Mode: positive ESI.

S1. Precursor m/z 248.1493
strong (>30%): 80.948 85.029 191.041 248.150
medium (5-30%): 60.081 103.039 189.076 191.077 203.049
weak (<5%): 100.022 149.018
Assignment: The ion is C11H22NO5+. This scan alone may not settle the call. Much of the strong signal is not assigned to this ion. RT 0.3 min.

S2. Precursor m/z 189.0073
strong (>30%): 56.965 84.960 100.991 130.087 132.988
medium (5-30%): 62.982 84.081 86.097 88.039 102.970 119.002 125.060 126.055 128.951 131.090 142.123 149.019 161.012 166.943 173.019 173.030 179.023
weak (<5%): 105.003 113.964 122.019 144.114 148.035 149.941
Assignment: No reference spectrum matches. No confident formula. Precursor loses CO to 161.012, C5H8O4 to 56.965. Low-mass fragments fit 88.039 C3H6NO2+. RT 0.4 min.

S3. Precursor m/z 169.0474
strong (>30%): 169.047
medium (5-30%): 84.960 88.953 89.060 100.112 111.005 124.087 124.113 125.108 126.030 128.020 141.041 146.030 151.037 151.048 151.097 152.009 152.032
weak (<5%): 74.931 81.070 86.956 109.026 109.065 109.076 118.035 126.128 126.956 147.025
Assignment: Ion formula probably C6H10NaO4+. This scan alone may not settle the call. RT 0.4 min.

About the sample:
Sample origin: Homo sapiens
MS platform: Q Exactive
Sample metadata: material: serum
Title: U19 T1000 Serum Untargeted Metabolomics
Tags: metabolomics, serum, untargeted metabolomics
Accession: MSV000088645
